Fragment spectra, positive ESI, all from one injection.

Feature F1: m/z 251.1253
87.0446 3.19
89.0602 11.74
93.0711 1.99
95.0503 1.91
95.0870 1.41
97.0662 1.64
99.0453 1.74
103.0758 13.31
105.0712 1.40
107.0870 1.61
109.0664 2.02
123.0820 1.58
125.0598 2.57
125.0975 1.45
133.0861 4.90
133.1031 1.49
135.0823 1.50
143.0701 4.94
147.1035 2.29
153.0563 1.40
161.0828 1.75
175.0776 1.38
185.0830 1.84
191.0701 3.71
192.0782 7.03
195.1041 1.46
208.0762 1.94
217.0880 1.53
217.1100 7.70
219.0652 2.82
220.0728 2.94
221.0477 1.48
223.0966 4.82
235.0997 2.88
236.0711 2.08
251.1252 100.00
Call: Best ion formula, uncertain: C12H20NaO4+. Retention 1.8 min.

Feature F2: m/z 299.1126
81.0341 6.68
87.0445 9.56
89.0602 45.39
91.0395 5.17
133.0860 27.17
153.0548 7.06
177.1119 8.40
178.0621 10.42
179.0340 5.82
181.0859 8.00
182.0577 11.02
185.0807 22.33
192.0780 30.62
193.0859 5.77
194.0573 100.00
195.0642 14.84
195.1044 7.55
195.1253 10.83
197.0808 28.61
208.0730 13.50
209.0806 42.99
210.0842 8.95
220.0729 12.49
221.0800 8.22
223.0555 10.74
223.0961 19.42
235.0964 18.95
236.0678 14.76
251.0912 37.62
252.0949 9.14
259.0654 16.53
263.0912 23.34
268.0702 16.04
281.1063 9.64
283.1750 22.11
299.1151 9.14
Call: Likely formula C14H18O7 ([M+H]+, ion C14H19O7+). Retention 1.8 min.
Fragment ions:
- 81.0341 = C5H5O+
- 87.0445 = C4H7O2+
- 89.0602 = C4H9O2+
- 91.0395 = C3H7O3+
- 153.0548 = C8H9O3+
- 178.0621 = C10H10O3+•
- 179.0340 = C9H7O4+
- 181.0859 = C10H13O3+
- 182.0577 = C9H10O4+•
- 185.0807 = C9H13O4+
- 192.0780 = C11H12O3+•
- 193.0859 = C11H13O3+
- 194.0573 = C10H10O4+•
- 197.0808 = C10H13O4+
- 208.0730 = C11H12O4+•
- 209.0806 = C11H13O4+ loss of C3H6O3
- 220.0729 = C12H12O4+•
- 221.0800 = C12H13O4+ loss of C2H6O3
- 223.0961 = C12H15O4+ loss of C2H4O3
- 235.0964 = C13H15O4+ loss of CH2O2 + H2O
- 236.0678 = C12H12O5+•
- 251.0912 = C13H15O5+ loss of CH4O2
- 263.0912 = C14H15O5+ loss of 2 H2O
- 299.1151 = precursor

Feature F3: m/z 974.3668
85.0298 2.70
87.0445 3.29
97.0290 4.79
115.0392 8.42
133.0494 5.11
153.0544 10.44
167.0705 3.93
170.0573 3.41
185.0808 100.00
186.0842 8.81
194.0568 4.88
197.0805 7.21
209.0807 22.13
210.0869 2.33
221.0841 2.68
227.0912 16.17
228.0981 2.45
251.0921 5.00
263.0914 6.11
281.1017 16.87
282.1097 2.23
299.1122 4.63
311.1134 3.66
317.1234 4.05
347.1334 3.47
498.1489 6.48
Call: Best ion formula, uncertain: C40H64NO26+. Retention 1.9 min.
Fragment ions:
- 97.0290 = C5H5O2+
- 115.0392 = C5H7O3+
- 133.0494 = C5H9O4+
- 153.0544 = C8H9O3+
- 185.0808 = C9H13O4+
- 197.0805 = C10H13O4+
- 209.0807 = C11H13O4+
- 227.0912 = C11H15O5+
- 251.0921 = C13H15O5+
- 263.0914 = C14H15O5+
- 281.1017 = C14H17O6+
- 299.1122 = C14H19O7+
- 317.1234 = C14H21O8+
- 498.1489 = C36H20NO2+

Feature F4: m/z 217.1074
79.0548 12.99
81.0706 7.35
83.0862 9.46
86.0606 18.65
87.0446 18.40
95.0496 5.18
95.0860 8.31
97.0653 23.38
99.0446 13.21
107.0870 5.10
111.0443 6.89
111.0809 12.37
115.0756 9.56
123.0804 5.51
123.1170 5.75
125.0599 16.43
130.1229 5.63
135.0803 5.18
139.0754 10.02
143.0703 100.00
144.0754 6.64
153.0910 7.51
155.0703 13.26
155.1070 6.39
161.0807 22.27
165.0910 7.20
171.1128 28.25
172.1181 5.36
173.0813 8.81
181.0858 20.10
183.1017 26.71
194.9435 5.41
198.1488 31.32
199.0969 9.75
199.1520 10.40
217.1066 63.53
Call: Likely formula C10H16O5 ([M+H]+, ion C10H17O5+). Retention 1.9 min.
Fragment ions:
- 79.0548 = C6H7+
- 81.0706 = C6H9+
- 83.0862 = C6H11+
- 87.0446 = C4H7O2+
- 95.0496 = C6H7O+
- 95.0860 = C7H11+
- 97.0653 = C6H9O+
- 99.0446 = C5H7O2+
- 111.0443 = C6H7O2+
- 111.0809 = C7H11O+
- 115.0756 = C6H11O2+
- 125.0599 = C7H9O2+ loss of C3H8O3
- 139.0754 = C8H11O2+ loss of C2H6O3
- 143.0703 = C7H11O3+ loss of C3H6O2
- 153.0910 = C9H13O2+ loss of CH2O2 + H2O
- 155.0703 = C8H11O3+ loss of C2H6O2
- 155.1070 = C9H15O2+ loss of CH2O3
- 161.0807 = C7H13O4+ loss of C3H4O
- 173.0813 = C8H13O4+ loss of C2H4O
- 181.0858 = C10H13O3+ loss of 2 H2O
- 199.0969 = C10H15O4+ loss of H2O
- 217.1066 = precursor

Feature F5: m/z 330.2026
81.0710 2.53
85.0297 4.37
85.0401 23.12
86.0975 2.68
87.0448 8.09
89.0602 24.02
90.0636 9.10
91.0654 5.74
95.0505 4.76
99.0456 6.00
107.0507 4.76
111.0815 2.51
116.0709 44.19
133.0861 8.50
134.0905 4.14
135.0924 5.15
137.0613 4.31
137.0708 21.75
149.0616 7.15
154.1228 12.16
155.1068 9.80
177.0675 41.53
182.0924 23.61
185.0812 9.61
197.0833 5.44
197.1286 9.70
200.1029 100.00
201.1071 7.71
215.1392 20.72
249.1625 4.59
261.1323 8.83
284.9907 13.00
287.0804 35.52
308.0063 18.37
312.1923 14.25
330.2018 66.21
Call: Best ion formula, uncertain: C15H28N3O5+. A better scan would help confirm this. Retention 1.9 min.
Fragment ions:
- 85.0401 = C3H5N2O+
- 87.0448 = C4H7O2+
- 89.0602 = C4H9O2+
- 116.0709 = C5H10NO2+
- 137.0708 = C7H9N2O+
- 154.1228 = C9H16NO+
- 155.1068 = C9H15O2+
- 182.0924 = C8H12N3O2+
- 185.0812 = C9H13O4+
- 197.1286 = C10H17N2O2+
- 200.1029 = C8H14N3O3+
- 215.1392 = C10H19N2O3+
- 312.1923 = C15H26N3O4+ loss of H2O
- 330.2018 = precursor

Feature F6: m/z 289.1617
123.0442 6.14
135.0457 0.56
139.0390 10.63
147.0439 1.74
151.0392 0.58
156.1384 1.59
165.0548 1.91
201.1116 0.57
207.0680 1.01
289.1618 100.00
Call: Best ion formula, uncertain: C12H26NaO6+. This ion alone may not settle the call. Retention 1.9 min.

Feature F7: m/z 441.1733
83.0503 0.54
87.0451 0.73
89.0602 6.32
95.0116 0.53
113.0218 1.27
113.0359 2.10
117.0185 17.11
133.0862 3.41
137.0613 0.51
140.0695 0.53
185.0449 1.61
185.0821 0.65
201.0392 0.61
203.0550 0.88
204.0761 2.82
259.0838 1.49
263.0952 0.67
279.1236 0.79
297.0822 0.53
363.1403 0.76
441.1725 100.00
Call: Best ion formula, uncertain: C19H30NaO10+. Retention 1.9 min.
Fragment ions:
- 89.0602 = C4H9O2+
- 113.0218 = C3H6NaO3+
- 117.0185 = C4H5O4+
- 185.0449 = C8H9O5+
- 203.0550 = C8H11O6+
- 204.0761 = C10H13NaO3+•
- 279.1236 = C15H19O5+
- 363.1403 = C17H24NaO7+ loss of C2H6O3
- 441.1725 = precursor
Structure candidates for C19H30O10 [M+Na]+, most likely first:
- 0.07 COc1cc(CCCO)ccc1OC(CO)COC1OC(CO)C(O)C(O)C1O
- 0.04 CCC(O)c1ccc(OC(CO)COC2OC(CO)C(O)C(O)C2O)c(OC)c1
- 0.89 something else

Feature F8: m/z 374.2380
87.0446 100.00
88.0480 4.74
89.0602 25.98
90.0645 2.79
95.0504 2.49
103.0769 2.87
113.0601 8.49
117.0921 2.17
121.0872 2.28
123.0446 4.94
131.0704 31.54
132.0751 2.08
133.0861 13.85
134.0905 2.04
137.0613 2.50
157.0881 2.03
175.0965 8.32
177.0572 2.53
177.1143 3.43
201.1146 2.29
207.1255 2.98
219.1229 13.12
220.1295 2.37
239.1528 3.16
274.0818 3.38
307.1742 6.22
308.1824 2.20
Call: Best ion formula, uncertain: C15H36NO9+. Retention 2.0 min.
Fragment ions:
- 87.0446 = C4H7O2+
- 89.0602 = C4H9O2+
- 113.0601 = C6H9O2+
- 123.0446 = C7H7O2+
- 131.0704 = C6H11O3+
- 175.0965 = C8H15O4+
- 307.1742 = C14H27O7+ loss of CH9NO2
Structure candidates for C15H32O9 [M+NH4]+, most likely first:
- 0.41 COC(O)COCCOCCOCCOCCOCCOCCO
- 0.59 something else

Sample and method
Listed for the study as a whole: Homo sapiens, environmental samples
Mass spectrometer: Orbitrap (Q-Exactive)
Study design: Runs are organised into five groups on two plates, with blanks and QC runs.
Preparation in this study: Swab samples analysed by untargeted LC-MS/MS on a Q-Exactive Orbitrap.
Material: swab
Accession: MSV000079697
